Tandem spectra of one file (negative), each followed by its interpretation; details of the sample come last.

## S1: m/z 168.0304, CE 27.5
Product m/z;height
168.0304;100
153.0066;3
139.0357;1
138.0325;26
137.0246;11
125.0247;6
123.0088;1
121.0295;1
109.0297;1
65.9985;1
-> Ion C7H6NO4-, likely [M-H]- of C7H7NO4; structure open.

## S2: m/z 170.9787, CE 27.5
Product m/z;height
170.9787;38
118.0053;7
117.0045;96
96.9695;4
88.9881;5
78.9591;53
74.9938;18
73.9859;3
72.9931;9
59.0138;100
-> Unknown.

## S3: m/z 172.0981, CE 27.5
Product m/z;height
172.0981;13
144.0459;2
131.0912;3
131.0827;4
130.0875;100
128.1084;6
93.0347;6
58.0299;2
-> [M-H]- of C8H15NO3; a weak lead is N-acetyl-l-leucine, CC(=O)NC(CC(C)C)C(=O)O or something close to it. Likely class: Carboxylic acids and derivatives.
Chance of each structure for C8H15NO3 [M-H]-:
N-acetyl-l-leucine, CC(=O)NC(CC(C)C)C(=O)O 52%
N-Acetyl-allo-isoleucine, CCC(C)C(NC(C)=O)C(=O)O 19%
none of these 29%
Peak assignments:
m/z 93.0347 C6H5O- (C2H9NO2 lost)
m/z 128.1084 C7H14NO- (CO2 lost)
m/z 130.0875 C6H12NO2- (C2H2O lost)
m/z 172.0981 C8H14NO3- (precursor)

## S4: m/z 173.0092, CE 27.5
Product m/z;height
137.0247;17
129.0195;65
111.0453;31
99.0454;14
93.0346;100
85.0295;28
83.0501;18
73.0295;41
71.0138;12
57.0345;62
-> Tentative composition C6H5O6-. This spectrum alone may not be enough to confirm it.
Chance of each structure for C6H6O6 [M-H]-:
Dehydroascorbic acid, O=C1OC(C(O)CO)C(=O)C1=O 28%
2-hydroxy-2-(hydroxymethyl)-1,3-dioxepine-4,7-dione, O=C1C=CC(=O)OC(O)(CO)O1 3%
none of these 69%
Peak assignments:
m/z 57.0345 C3H5O- (C3O5 lost)
m/z 71.0138 C3H3O2- (C3H2O4 lost)
m/z 73.0295 C3H5O2- (C3O4 lost)
m/z 85.0295 C4H5O2- (C2O4 lost)
m/z 129.0195 C5H5O4- (CO2 lost)

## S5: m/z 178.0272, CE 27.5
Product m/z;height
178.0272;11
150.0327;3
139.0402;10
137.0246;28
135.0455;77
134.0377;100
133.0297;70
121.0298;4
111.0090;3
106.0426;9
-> Losses from the precursor: CO2 to 134.0377.

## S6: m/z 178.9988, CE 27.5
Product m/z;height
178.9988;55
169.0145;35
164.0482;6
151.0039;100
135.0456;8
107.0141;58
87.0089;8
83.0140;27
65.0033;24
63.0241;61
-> Ion C8H3O5-, likely [M-H]- of C8H4O5; structure open. Likely class: Benzofurans.
Chance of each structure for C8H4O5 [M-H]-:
4,6-dihydroxy-1-benzofuran-2,3-dione, O=C1Oc2cc(O)cc(O)c2C1=O 44%
5-hydroxy-1,4-benzodioxine-2,3-dione, O=c1oc2cccc(O)c2oc1=O 3%
O=c1oc2ccc(O)cc2oc1=O (in silico) 3%
none of these 50%
Peak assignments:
m/z 63.0241 C5H3- (C3O5 lost)
m/z 65.0033 C4HO- (C4H2O4 lost)
m/z 178.9988 C8H3O5- (precursor)

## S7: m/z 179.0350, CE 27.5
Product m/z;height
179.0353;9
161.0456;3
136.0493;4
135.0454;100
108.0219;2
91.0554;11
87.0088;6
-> Likely Caffeic acid, O=C(O)C=Cc1ccc(O)c(O)c1 (C9H8O4, [M-H]-). Likely class: Cinnamic acids and derivatives.
Chance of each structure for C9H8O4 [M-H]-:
Caffeic acid, O=C(O)C=Cc1ccc(O)c(O)c1 85%
none of these 15%
Peak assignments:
m/z 87.0088 C3H3O3- (C6H4O lost)
m/z 91.0554 C7H7- (C2O4 lost)
m/z 135.0454 C8H7O2- (CO2 lost)
m/z 179.0353 C9H7O4- (precursor)

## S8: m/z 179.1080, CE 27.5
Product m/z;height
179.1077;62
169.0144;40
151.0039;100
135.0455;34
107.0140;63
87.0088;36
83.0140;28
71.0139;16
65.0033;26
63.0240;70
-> Tentative composition C11H15O2-.
Peak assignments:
m/z 63.0240 C5H3- (C6H12O2 lost)
m/z 65.0033 C4HO- (C7H14O lost)
m/z 71.0139 C3H3O2- (C8H12 lost)
m/z 83.0140 C4H3O2- (C7H12 lost)
m/z 135.0455 C8H7O2- (C3H8 lost)
m/z 179.1077 C11H15O2- (precursor)

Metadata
Source given for the study: Persicaria chinensis
Mass spectrometer: Q Exactive
Title: Reference metabolome of Persicaria chinensis, several tissues, redundant spectra removed
